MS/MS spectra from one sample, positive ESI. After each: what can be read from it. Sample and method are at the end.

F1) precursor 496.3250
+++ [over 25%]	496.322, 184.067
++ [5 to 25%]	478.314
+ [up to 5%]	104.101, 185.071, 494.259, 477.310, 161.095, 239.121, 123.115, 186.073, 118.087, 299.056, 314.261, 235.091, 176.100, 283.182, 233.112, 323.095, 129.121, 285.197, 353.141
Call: Precursor loses H2O to 478.314. Small ions: 118.087 C5H12NO2+. Retention 5.9 min.

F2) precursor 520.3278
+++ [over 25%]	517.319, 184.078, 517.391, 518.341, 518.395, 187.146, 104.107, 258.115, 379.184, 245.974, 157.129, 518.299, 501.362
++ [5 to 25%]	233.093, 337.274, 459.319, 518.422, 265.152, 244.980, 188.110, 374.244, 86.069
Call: Small ions: 104.107 C5H14NO+. Retention 5.7 min.

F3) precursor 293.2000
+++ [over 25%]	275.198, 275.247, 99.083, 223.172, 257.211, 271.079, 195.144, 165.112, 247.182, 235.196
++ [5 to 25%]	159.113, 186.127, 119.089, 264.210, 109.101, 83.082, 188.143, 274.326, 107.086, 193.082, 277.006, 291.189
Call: Small ions: 109.101 C8H13+, 107.086 C8H11+. Retention 5.8 min.

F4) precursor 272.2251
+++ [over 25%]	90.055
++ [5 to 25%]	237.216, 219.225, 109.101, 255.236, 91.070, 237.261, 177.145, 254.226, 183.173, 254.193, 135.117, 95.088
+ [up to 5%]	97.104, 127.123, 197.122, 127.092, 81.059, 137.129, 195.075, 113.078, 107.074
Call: Unknown. Retention 5.7 min.

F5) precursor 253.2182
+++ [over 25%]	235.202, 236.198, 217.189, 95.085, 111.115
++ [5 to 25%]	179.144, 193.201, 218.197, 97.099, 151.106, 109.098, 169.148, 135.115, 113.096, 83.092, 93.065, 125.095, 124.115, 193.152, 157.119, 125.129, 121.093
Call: No annotation. Retention 6.8 min.

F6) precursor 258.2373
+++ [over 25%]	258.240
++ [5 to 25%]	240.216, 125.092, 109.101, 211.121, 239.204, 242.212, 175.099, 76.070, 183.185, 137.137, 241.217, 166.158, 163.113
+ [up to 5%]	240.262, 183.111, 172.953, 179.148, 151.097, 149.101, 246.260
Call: No confident match or formula. Retention 5.5 min.

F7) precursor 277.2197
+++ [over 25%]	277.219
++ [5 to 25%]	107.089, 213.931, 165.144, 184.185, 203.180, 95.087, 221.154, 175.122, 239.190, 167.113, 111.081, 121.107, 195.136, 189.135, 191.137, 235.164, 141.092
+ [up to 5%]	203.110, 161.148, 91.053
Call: Small ions: 95.087 C7H11+. Retention 5.6 min.

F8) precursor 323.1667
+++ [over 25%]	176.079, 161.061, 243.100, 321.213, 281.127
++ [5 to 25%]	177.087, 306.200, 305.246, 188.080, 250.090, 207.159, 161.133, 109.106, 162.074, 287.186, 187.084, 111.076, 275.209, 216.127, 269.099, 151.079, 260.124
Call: Small ions: 161.133 C12H17+. Retention 5.3 min.

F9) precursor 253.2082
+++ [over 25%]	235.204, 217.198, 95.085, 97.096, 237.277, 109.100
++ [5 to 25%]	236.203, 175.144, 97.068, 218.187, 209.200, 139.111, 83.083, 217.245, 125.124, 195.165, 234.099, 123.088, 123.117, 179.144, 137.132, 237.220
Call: Unknown. Retention 5.8 min.

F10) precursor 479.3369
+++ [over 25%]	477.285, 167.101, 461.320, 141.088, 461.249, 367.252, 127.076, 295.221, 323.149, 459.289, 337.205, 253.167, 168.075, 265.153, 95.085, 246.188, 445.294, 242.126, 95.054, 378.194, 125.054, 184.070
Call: Small ions: 127.076 C7H11O2+. Retention 5.4 min.

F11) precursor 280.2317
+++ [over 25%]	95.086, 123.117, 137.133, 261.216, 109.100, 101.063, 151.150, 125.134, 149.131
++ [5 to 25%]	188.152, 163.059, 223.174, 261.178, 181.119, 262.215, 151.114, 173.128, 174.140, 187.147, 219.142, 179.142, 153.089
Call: Unassigned. Retention 5.9 min.

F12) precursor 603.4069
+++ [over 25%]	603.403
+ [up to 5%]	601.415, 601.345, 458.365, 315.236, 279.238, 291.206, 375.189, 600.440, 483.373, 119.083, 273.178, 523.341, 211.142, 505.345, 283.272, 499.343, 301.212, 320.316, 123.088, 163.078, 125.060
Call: The ion is C30H60NaO10+. Another ion of the same compound would help confirm this. Retention 7.0 min.

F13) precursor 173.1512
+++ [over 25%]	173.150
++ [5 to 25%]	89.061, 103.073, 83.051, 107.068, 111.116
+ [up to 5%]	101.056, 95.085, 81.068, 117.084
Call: Small ions: 111.116 C8H15+. Retention 5.5 min.

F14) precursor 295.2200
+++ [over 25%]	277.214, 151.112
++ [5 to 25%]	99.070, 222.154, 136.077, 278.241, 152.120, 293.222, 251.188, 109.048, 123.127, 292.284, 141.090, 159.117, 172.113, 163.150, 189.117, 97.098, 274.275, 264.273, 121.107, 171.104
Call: Small ions: 172.113 C12H14N+. Retention 5.2 min.

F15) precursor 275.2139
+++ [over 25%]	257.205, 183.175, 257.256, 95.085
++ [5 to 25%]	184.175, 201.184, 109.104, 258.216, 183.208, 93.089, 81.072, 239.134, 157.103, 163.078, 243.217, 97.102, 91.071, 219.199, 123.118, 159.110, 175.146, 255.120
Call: Small ions: 123.118 C9H15+, 97.102 C7H13+. Retention 5.8 min.

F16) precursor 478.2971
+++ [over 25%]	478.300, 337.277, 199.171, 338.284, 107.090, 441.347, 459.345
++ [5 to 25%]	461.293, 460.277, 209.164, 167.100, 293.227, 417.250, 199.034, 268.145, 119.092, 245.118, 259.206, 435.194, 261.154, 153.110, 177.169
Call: Precursor loses C2H8NO4P to 337.277. Retention 5.6 min.

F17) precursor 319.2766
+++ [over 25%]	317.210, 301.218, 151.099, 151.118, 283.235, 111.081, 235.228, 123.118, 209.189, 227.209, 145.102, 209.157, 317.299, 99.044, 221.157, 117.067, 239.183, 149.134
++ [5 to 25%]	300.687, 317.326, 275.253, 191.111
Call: Small ions: 111.081 C7H11O+. Retention 6.0 min.

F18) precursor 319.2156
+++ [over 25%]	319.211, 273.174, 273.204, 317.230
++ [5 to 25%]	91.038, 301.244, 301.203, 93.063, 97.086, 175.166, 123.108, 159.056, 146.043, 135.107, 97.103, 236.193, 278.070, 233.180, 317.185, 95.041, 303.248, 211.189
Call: Precursor loses C2H6O to 273.174. Small ions: 91.038 C3H7O3+. Retention 5.9 min.

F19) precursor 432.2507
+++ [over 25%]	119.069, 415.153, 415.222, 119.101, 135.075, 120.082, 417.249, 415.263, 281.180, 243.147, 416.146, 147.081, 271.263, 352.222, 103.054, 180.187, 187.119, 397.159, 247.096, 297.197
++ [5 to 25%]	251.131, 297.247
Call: Precursor loses NH3 to 415.222. Small ions: 119.069 C5H11O3+, 103.054 C8H7+. Retention 5.2 min.

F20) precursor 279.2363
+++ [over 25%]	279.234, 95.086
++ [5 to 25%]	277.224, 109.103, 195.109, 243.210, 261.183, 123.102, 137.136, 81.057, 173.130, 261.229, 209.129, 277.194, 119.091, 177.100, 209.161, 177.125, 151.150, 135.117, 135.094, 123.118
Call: Unassigned. Retention 5.9 min.

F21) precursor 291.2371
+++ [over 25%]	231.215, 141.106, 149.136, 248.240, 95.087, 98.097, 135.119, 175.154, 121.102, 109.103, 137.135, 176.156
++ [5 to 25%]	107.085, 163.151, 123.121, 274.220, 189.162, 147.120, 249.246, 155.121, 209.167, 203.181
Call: Precursor loses C2H4O2 to 231.215. Retention 5.7 min.

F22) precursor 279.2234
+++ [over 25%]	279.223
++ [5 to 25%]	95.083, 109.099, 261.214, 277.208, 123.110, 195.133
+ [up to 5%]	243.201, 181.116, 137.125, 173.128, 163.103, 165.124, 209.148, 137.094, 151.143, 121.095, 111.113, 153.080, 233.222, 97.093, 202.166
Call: Precursor loses H2O to 261.214, 2 H2O to 243.201. Retention 5.9 min.

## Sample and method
Organism or sample type: Homo sapiens
Instrument: maXis
Preparation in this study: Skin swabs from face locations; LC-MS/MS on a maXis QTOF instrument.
Time: day 1, 8 hours after first use
Material: facial skin swab
Treatment: Colgate facial cleanser
Project: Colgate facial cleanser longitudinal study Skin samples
